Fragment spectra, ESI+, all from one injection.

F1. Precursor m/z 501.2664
239.114:260[C10H15N4O3+] 229.155:273[C11H21N2O3+] 187.108:192[C8H15N2O3+] 166.098:145[C8H12N3O+] 155.082:140[C7H11N2O2+] 129.102:132[C6H13N2O+] 127.087:167[C6H11N2O+] 116.071:206[C5H10NO2+] 110.071:458[C5H8N3+] 86.097:625[C5H12N+] 84.081:225[C5H10N+] 74.060:129[C3H8NO+] 72.081:233[C4H10N+] 70.065:999[C4H8N+]
Tentative composition C21H37N6O8+. Another ion of the same compound would help confirm this. tR 1.6 min.

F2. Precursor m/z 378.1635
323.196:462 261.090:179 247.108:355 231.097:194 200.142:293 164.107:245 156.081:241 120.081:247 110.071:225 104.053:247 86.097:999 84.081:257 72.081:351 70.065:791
By mass alone: 156.081 C11H10N+, 86.097 C5H12N+, 84.081 C5H10N+, 72.081 C4H10N+, 70.065 C4H8N+. Often a marker: 86.097 (leucine or isoleucine immonium), 84.081 (lysine or pipecolate immonium), 70.065 (proline immonium); isomers are possible. No confident formula. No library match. tR 1.7 min.

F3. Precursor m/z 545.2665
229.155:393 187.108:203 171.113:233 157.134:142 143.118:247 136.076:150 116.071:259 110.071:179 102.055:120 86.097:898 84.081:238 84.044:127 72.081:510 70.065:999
By mass alone: 116.071 C5H10NO2+, 102.055 C4H8NO2+, 86.097 C5H12N+, 84.081 C5H10N+, 84.044 C4H6NO+, 72.081 C4H10N+, 70.065 C4H8N+. Often a marker: 86.097 (leucine or isoleucine immonium), 84.081 (lysine or pipecolate immonium), 70.065 (proline immonium); isomers are possible. Candidate ion formulas, none certain: C20H41N4O13+, score 0.10. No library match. tR 1.8 min.

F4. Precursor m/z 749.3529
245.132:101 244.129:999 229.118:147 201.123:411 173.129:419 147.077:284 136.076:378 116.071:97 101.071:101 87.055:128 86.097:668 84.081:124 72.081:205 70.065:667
By mass alone: 116.071 C5H10NO2+, 101.071 C4H9N2O+, 87.055 C3H7N2O+, 86.097 C5H12N+, 84.081 C5H10N+, 72.081 C4H10N+, 70.065 C4H8N+. Often a marker: 86.097 (leucine or isoleucine immonium), 70.065 (proline immonium); isomers are possible. No confident formula. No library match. tR 1.9 min.

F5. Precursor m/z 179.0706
179.070:999[C10H11O3+ (precursor)] 161.060:115[C10H9O2+ (loss of H2O)] 151.075:88[C9H11O2+ (loss of CO)] 137.060:35[C8H9O2+ (loss of C2H2O)] 133.065:32[C9H9O+ (loss of CH2O2)] 123.044:275[C7H7O2+ (loss of C3H4O)] 121.065:43[C8H9O+ (loss of C2H2O2)] 120.052:61 119.049:499[C8H7O+ (loss of C2H4O2)] 105.034:110[C7H5O+ (loss of C3H6O2)] 91.054:149[C7H7+ (loss of C3H4O3)] 73.029:92[C3H5O2+] 58.066:205 56.965:29
C10H11O3+; most likely C10H10O3 as [M+H]+. No structure assigned. tR 1.9 min.

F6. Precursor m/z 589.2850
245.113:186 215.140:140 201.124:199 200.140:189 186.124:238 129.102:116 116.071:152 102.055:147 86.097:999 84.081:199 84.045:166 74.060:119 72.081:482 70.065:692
By mass alone: 116.071 C5H10NO2+, 102.055 C4H8NO2+, 86.097 C5H12N+, 84.081 C5H10N+, 84.045 C4H6NO+, 74.060 C3H8NO+, 72.081 C4H10N+, 70.065 C4H8N+. Often a marker: 86.097 (leucine or isoleucine immonium), 84.081 (lysine or pipecolate immonium), 84.045 (glutamate or glutamine fragment); isomers are possible. No confident formula. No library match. tR 1.9 min.

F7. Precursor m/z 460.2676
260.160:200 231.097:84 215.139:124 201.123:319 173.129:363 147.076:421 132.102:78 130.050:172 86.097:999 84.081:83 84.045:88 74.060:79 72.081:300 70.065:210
By mass alone: 147.076 C5H11N2O3+, 130.050 C5H8NO3+, 86.097 C5H12N+, 84.081 C5H10N+, 84.045 C4H6NO+, 74.060 C3H8NO+, 72.081 C4H10N+, 70.065 C4H8N+. Often a marker: 86.097 (leucine or isoleucine immonium), 70.065 (proline immonium); isomers are possible. No confident formula. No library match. tR 2.0 min.

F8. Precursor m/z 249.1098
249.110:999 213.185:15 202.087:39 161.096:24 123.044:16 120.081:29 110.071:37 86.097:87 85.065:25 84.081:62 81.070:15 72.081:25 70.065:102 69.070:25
By mass alone: 86.097 C5H12N+, 84.081 C5H10N+, 81.070 C6H9+, 72.081 C4H10N+, 70.065 C4H8N+, 69.070 C5H9+. Often a marker: 86.097 (leucine or isoleucine immonium), 84.081 (lysine or pipecolate immonium), 70.065 (proline immonium); isomers are possible. No confident formula. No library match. tR 2.2 min.

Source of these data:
Organism or sample type: Mus musculus
Instrument: QExactive
Sample metadata: material: feces; time: 1 week; strain: DBA/2J
Study: Mouse Paroxetine administration
